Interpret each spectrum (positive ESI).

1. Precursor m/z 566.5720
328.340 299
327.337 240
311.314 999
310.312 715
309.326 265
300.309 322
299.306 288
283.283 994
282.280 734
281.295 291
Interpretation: The ion is C36H73N2O2+. The selected precursor is its M+1 isotope peak. Elutes at 13.5 min.

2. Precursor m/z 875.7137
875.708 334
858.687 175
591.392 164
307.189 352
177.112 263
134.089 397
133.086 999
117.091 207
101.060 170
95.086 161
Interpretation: Neutral losses: NH3 to 858.687. By mass alone: 117.091 C6H13O2+, 101.060 C5H9O2+, 95.086 C7H11+. No confident formula. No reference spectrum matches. Elutes at 13.6 min.

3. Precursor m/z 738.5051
695.476 188
597.498 480
575.516 418 C34H72O4P+
164.011 999
133.088 117
121.103 47
120.968 578 C2H2O4P+
95.087 91
89.061 191
83.087 51
Interpretation: Ion C39H74NNaO8P+, likely [M+Na]+ of C39H74NO8P; structure open. Likely class: Glycerophospholipids. (p = 0.77). Elutes at 13.6 min.

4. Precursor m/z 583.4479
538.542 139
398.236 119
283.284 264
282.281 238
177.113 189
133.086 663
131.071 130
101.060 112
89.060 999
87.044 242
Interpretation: By mass alone: 131.071 C6H11O3+, 101.060 C5H9O2+, 89.060 C4H9O2+, 87.044 C4H7O2+. No confident formula. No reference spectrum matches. Elutes at 13.6 min.

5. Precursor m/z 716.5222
575.516 999 C34H72O4P+
503.317 107
177.115 52
135.119 69
133.088 230
121.103 75
109.103 60
95.087 127
89.061 349
83.087 61
Interpretation: Ion C39H75NO8P+, likely [M+H]+ of C39H74NO8P; structure open. Likely class: Glycerophospholipids. (p = 0.77). Elutes at 13.6 min.

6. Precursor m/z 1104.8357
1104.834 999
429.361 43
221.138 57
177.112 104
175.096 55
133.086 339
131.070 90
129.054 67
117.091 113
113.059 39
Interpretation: No confident formula. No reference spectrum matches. Elutes at 13.7 min.

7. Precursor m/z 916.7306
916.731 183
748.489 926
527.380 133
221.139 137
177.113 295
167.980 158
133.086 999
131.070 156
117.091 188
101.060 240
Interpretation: By mass alone: 131.070 C6H11O3+, 117.091 C6H13O2+, 101.060 C5H9O2+. No confident formula. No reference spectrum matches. Elutes at 13.8 min.

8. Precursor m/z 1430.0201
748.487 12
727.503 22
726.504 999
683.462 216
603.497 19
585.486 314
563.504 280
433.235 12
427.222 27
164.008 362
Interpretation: Tentative composition C76H148N2NaO16P2+. Much of the strong signal is not assigned to this ion. Elutes at 13.9 min.

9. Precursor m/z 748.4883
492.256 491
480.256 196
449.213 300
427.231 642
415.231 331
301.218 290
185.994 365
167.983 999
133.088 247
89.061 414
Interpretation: Ranked ion formulas (unconfirmed): C40H72NNaO8P+ (80% of fragment height). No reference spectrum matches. Elutes at 13.9 min.

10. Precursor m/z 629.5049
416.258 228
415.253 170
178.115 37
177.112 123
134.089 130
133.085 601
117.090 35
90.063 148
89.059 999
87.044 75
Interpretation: Tentative composition C32H70NO10+. The selected precursor is its M+1 isotope peak. (p = 0.78). Elutes at 13.9 min.

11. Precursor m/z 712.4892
669.460 175
571.482 479 C32H69NaO4P+
549.499 410 C32H70O4P+
413.216 56
164.011 999
120.968 578 C2H2O4P+
109.103 43
95.087 83
83.087 38
81.071 69
Interpretation: Ion C37H72NNaO8P+, likely [M+Na]+ of C37H72NO8P; structure open. (p = 0.74). Elutes at 13.9 min.

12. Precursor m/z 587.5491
587.549 999 C36H72N2NaO2+ precursor
447.295 49
389.252 58
175.133 51
133.086 41
117.091 105 C6H13O2+
115.075 67 C6H11O2+
99.081 43 C6H11O+
89.060 60
87.044 109 C4H7O2+
Interpretation: Tentatively N-[2-(hexadecanoylamino)ethyl]octadecanamide, CCCCCCCCCCCCCCCCCC(=O)NCCNC(=O)CCCCCCCCCCCCCCC or a related isomer (C36H72N2O2, [M+Na]+). Another ion of the same compound would help confirm this. (p = 0.66). Elutes at 13.9 min.

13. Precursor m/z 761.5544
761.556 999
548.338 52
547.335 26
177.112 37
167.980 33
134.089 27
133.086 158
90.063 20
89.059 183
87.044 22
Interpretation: By mass alone: 89.059 C4H9O2+, 87.044 C4H7O2+. No confident formula. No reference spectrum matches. Elutes at 14.0 min.

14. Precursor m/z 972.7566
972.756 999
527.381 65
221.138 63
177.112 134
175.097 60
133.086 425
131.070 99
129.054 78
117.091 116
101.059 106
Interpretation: No confident formula. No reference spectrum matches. Elutes at 14.0 min.

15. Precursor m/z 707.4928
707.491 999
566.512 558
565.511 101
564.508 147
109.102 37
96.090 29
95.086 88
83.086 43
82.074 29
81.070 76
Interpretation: By mass alone: 109.102 C8H13+, 95.086 C7H11+, 83.086 C6H11+, 81.070 C6H9+. No confident formula. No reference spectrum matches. Elutes at 14.0 min.

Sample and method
Sample origin: Escherichia coli
Instrument: Orbitrap ID-X
Sample: method: Orbitrap ID-X LC-MS/MS; extract: XAD resin
Study: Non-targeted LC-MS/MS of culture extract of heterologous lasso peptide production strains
